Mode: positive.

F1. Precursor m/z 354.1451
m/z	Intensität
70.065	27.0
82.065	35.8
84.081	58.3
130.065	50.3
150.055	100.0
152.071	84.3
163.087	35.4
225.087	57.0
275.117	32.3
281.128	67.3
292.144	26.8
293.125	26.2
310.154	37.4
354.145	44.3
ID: Fragments: 281.128 C17H17N2O2+, 152.071 C8H10NO2+, 150.055 C8H8NO2+, 84.081 C5H10N+. [M+H]+ of C19H19N3O4; best candidate, uncertain: Cc1ncc(CO)c(C2NC(C(=O)O)Cc3c2[nH]c2ccccc32)c1O. RT = 125 s.
Ranked candidates for C19H19N3O4 [M+H]+: Cc1ncc(CO)c(C2NC(C(=O)O)Cc3c2[nH]c2ccccc32)c1O 0.53 | none of these 0.47

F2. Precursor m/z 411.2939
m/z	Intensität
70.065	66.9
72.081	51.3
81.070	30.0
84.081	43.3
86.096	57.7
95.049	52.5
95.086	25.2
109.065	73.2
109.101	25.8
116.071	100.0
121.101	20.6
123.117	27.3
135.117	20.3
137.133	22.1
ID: Small ions: 123.117 C9H15+, 116.071 C5H10NO2+, 109.101 C8H13+, 86.096 C5H12N+, 84.081 C5H10N+, 81.070 C6H9+, 72.081 C4H10N+, 70.065 C4H8N+. Formula: undetermined. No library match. RT = 135 s

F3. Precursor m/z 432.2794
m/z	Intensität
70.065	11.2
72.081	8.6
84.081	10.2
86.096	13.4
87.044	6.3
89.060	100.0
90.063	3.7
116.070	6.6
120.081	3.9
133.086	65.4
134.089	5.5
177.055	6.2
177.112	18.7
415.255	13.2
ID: Neutral losses: NH3 to 415.255. Likely Nonaethylene glycol, OCCOCCOCCOCCOCCOCCOCCOCCOCCO (C18H38O10, [M+NH4]+). Likely class: Organooxygen compounds. RT = 129 s.
Ranked candidates for C18H38O10 [M+NH4]+: Nonaethylene glycol, OCCOCCOCCOCCOCCOCCOCCOCCOCCO 0.83 | none of these 0.17

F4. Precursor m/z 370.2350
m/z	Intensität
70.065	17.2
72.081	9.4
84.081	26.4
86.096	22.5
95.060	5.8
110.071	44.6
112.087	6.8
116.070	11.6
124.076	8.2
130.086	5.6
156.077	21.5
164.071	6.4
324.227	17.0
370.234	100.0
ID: Best ion formula, uncertain: C18H32N3O5+. A better scan would help confirm this. RT = 124 s

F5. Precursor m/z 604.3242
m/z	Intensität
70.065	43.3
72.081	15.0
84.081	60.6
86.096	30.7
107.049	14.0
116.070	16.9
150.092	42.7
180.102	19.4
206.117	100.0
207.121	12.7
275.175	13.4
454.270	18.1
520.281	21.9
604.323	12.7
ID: Assigned ions: 206.117 C12H16NO2+, 150.092 C9H12NO+, 84.081 C5H10N+, 70.065 C4H8N+. Best ion formula, uncertain: C31H46N3O9+. RT = 135 s.
Ranked candidates for C31H45N3O9 [M+H]+: O=C(CCc1ccc(O)cc1)NCCCN(CCCCNCC(=O)C(O)C(O)C(O)CO)C(=O)CCc1ccc(O)cc1 (in silico) 0.14 | none of these 0.86

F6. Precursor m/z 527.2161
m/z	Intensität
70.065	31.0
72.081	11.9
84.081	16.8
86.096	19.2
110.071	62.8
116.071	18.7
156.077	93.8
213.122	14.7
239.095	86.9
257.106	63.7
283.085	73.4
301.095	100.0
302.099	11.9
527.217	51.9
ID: Small ions: 116.071 C5H10NO2+, 86.096 C5H12N+, 84.081 C5H10N+, 72.081 C4H10N+, 70.065 C4H8N+. Tentative formulas, best first: C23H35N4O8S+ (100% of fragment height). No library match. RT = 133 s

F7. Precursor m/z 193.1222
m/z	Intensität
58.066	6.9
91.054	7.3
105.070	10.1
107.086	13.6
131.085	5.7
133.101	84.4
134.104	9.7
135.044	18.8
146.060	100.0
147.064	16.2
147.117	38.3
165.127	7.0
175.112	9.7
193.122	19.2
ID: Neutral losses: CH2O2 to 147.117. Assigned ions: 147.117 C11H15+, 135.044 C8H7O2+, 107.086 C8H11+. Ion formula C12H17O2+; adduct and structure open. RT = 130 s

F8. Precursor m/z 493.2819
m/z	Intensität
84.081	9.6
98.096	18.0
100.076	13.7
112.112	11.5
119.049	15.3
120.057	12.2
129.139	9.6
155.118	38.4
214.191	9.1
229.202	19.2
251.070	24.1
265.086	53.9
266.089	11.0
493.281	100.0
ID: Main product ions: 265.086 C17H13O3+, 251.070 C16H11O3+, 229.202 C11H25N4O+, 155.118 C8H15N2O+, 119.049 C8H7O+, 98.096 C6H12N+. Tentatively O=C1C2c3cc(ccc3OC2c2ccc(O)cc2)C2CC(O)=NCCCN1CCCCNCCCN2 or a related isomer (C28H36N4O4, [M+H]+). Likely class: 2-arylbenzofuran flavonoids. RT = 130 s.
Ranked candidates for C28H36N4O4 [M+H]+: O=C1C2c3cc(ccc3OC2c2ccc(O)cc2)C2CC(O)=NCCCN1CCCCNCCCN2 0.35 | O=C1CC2NCCCNCCCCN(CCCN1)C(=O)C=Cc1ccc(O)c(c1)Oc1ccc2cc1 0.12 | O=C1CC2NCCCNCCCCN(CCCN1)C(=O)C1c3c(cccc32)OC1c1ccc(O)cc1 0.11 | O=C1CC2NCCCCNCCCN(CCCN1)C(=O)C1c3cc2ccc3OC1c1ccc(O)cc1 0.06 | none of these 0.36

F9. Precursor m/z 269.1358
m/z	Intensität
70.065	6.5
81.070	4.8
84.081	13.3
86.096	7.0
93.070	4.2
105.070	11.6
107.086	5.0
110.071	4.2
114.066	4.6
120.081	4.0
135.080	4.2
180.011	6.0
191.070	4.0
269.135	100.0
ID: Small ions: 114.066 C4H8N3O+, 107.086 C8H11+, 105.070 C8H9+, 93.070 C7H9+, 86.096 C5H12N+, 84.081 C5H10N+, 81.070 C6H9+, 70.065 C4H8N+. Formula: undetermined. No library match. RT = 126 s

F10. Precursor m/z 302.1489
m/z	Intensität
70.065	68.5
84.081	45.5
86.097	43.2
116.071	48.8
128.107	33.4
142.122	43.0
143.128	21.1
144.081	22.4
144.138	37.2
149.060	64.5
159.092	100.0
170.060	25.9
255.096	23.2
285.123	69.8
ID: Neutral losses: NH3 to 285.123. Peaks explained: 285.123 C16H17N2O3+, 159.092 C10H11N2+. Likely trp-pro, NC(Cc1c[nH]c2ccccc12)C(=O)N1CCCC1C(=O)O or a close isomer (C16H19N3O3, [M+H]+). Likely class: Carboxylic acids and derivatives. RT = 126 s.
Ranked candidates for C16H19N3O3 [M+H]+: trp-pro, NC(Cc1c[nH]c2ccccc12)C(=O)N1CCCC1C(=O)O 0.84 | none of these 0.16

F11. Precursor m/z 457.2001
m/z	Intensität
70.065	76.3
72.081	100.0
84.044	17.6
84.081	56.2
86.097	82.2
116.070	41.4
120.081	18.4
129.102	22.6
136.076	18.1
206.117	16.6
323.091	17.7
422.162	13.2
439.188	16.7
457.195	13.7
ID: Neutral losses: H2O + NH3 to 422.162. Small ions: 120.081 C8H10N+, 116.070 C5H10NO2+, 86.097 C5H12N+, 84.081 C5H10N+, 84.044 C4H6NO+, 72.081 C4H10N+, 70.065 C4H8N+. Tentative formulas, best first: C21H33N2O7S+ (94% of fragment height); C24H30ClN4O3+ (100% of fragment height). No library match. RT = 127 s

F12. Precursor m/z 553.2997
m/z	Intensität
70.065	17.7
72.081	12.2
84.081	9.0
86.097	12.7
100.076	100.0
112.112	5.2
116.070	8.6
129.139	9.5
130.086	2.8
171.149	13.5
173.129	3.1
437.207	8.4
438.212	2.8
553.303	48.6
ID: Small ions: 129.139 C7H17N2+, 116.070 C5H10NO2+, 112.112 C7H14N+, 86.097 C5H12N+, 84.081 C5H10N+, 72.081 C4H10N+, 70.065 C4H8N+. Formula: undetermined. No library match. RT = 130 s

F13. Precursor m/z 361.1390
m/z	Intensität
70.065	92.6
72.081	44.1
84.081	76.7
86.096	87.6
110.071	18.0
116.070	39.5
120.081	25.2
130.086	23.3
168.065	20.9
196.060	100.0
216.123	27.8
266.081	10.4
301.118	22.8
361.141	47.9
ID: Neutral losses: C2H4O2 to 301.118. Best ion formula, uncertain: C18H21N2O6+. The call may need more than this one scan. RT = 124 s

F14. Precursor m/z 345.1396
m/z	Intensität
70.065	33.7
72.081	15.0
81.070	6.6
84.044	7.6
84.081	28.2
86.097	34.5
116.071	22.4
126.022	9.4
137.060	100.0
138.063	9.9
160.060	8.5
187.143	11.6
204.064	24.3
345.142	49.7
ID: Small ions: 116.071 C5H10NO2+, 86.097 C5H12N+, 84.081 C5H10N+, 84.044 C4H6NO+, 81.070 C6H9+, 72.081 C4H10N+, 70.065 C4H8N+. Tentative formulas, best first: C13H21N4O7+ (97% of fragment height). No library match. RT = 125 s

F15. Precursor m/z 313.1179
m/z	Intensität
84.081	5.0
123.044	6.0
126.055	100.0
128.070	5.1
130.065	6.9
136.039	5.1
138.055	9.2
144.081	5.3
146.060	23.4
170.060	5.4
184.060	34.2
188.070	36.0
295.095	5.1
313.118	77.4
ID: Main product ions: 188.070 C11H10NO2+, 184.060 C8H10NO4+, 146.060 C9H8NO+, 138.055 C7H8NO2+, 130.065 C9H8N+, 126.055 C6H8NO2+. [M+H]+ of C17H16N2O4; best candidate, uncertain: Calipyridone C, Cc1cc(O)cc(=O)n1C(Cc1c[nH]c2ccccc12)C(=O)O. RT = 134 s.
Ranked candidates for C17H16N2O4 [M+H]+: Calipyridone C, Cc1cc(O)cc(=O)n1C(Cc1c[nH]c2ccccc12)C(=O)O 0.51 | 2-(2,6-dihydroxyanilino)-3-(1H-indol-3-yl)propanoic acid, O=C(O)C(Cc1c[nH]c2ccccc12)Nc1c(O)cccc1O 0.03 | none of these 0.46

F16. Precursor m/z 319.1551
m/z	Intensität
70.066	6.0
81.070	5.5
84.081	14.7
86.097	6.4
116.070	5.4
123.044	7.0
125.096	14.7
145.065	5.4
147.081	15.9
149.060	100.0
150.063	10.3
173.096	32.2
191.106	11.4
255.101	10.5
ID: Neutral losses: C6H10O4 to 173.096. Small ions: 116.070 C5H10NO2+, 86.097 C5H12N+, 84.081 C5H10N+, 81.070 C6H9+, 70.066 C4H8N+. Formula: undetermined. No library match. RT = 127 s

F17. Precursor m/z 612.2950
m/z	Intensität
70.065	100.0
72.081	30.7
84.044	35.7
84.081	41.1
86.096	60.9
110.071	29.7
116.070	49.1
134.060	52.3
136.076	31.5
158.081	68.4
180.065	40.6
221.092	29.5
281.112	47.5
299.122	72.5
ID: Small ions: 116.070 C5H10NO2+, 86.096 C5H12N+, 84.081 C5H10N+, 84.044 C4H6NO+, 72.081 C4H10N+, 70.065 C4H8N+. Formula: undetermined. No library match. RT = 134 s

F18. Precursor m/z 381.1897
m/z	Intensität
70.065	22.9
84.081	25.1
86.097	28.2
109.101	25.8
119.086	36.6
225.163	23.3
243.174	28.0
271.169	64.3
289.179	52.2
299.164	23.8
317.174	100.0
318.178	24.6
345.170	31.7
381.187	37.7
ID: Neutral losses: 2 H2O to 345.170, CH2O2 + H2O to 317.174. Small ions: 119.086 C9H11+, 109.101 C8H13+, 86.097 C5H12N+, 84.081 C5H10N+, 70.065 C4H8N+. Formula: undetermined. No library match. RT = 130 s

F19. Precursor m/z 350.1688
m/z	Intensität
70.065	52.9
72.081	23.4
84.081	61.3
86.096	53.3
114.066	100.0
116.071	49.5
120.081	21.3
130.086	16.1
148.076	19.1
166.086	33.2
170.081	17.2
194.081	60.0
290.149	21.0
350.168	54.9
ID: Neutral losses: C2H4O2 to 290.149. Small ions: 120.081 C8H10N+, 116.071 C5H10NO2+, 86.096 C5H12N+, 84.081 C5H10N+, 72.081 C4H10N+, 70.065 C4H8N+. Tentative formulas, best first: C17H24N3O5+ (93% of fragment height). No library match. RT = 124 s

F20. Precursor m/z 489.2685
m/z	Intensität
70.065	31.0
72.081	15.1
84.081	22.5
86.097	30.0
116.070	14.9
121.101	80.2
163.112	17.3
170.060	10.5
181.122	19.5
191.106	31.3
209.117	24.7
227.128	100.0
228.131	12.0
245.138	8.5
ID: Small ions: 116.070 C5H10NO2+, 86.097 C5H12N+, 84.081 C5H10N+, 72.081 C4H10N+, 70.065 C4H8N+. Formula: undetermined. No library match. RT = 133 s

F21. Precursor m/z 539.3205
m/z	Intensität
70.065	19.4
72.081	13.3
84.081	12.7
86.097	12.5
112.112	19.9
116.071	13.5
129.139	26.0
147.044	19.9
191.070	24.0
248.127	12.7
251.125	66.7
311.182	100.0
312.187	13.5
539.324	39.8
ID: C30H43N4O5+; most likely C30H42N4O5 as [M+H]+. No structure assigned. A better scan would help confirm this. RT = 129 s

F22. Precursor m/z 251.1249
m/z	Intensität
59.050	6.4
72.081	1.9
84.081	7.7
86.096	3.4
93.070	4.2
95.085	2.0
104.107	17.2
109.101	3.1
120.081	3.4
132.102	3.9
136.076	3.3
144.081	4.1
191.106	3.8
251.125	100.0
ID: Small ions: 144.081 C10H10N+, 120.081 C8H10N+, 109.101 C8H13+, 104.107 C5H14NO+, 93.070 C7H9+, 86.096 C5H12N+, 84.081 C5H10N+, 59.050 C3H7O+. Formula: undetermined. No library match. RT = 131 s

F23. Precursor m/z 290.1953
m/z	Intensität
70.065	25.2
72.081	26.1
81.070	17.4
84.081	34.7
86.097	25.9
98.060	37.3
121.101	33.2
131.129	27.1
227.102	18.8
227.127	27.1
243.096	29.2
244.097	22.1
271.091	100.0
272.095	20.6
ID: Best ion formula, uncertain: C14H28NO5+. Another ion of the same compound would help confirm this. RT = 132 s

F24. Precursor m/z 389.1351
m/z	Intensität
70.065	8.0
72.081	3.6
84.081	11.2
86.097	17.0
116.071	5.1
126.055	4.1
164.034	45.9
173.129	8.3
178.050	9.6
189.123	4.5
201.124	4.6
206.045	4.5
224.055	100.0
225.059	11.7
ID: C19H21N2O7+; most likely C19H20N2O7 as [M+H]+. No structure assigned. Likely class: Carboxylic acids and derivatives. A better scan would help confirm this. RT = 125 s

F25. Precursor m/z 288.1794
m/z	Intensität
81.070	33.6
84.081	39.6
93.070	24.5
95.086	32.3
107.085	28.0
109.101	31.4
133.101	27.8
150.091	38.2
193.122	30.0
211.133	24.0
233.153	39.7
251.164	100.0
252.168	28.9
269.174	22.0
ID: Peaks explained: 150.091 C9H12NO+, 81.070 C6H9+. Best ion formula, uncertain: C14H26NO5+. RT = 137 s

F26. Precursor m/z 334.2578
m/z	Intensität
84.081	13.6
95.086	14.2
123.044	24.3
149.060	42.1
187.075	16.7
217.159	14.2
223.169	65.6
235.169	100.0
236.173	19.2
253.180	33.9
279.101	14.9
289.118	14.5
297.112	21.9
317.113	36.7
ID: Main product ions: 235.169 C15H23O2+, 223.169 C14H23O2+, 149.060 C9H9O2+. Best ion formula, uncertain: C17H36NO5+. RT = 129 s

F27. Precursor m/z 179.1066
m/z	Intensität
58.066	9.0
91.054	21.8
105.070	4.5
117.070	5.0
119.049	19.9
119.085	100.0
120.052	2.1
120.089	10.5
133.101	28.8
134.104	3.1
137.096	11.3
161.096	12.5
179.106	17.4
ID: Neutral losses: H2O to 161.096, C2H2O to 137.096, C2H4O2 to 119.085. Fragment formulas: 119.085 C9H11+, 91.054 C7H7+. C11H15O2+; most likely C11H14O2 as [M+H]+. No structure assigned. RT = 136 s

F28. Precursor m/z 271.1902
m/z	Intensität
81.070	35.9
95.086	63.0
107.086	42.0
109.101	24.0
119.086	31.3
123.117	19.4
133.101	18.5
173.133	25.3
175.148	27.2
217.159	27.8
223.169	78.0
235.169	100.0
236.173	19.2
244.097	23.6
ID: Neutral losses: 2 H2O to 235.169, 3 H2O to 217.159. Small ions: 123.117 C9H15+, 109.101 C8H13+, 107.086 C8H11+, 95.086 C7H11+, 81.070 C6H9+. Formula: undetermined. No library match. RT = 128 s

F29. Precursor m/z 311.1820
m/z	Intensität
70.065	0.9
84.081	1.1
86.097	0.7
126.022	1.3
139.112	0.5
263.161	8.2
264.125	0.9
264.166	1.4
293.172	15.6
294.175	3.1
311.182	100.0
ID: Neutral losses: H2O to 293.172. Best ion formula, uncertain: C15H28NaO5+. RT = 128 s

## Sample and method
Organism or sample type: Mus musculus
Instrument: Q Exactive
Preparation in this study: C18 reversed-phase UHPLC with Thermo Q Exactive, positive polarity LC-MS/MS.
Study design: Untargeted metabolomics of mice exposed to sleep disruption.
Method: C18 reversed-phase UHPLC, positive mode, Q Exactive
Strain: C57BL/6N
Treatment: sleep disruption (group not specified)
Dataset: ONR MouseStudy
Accession: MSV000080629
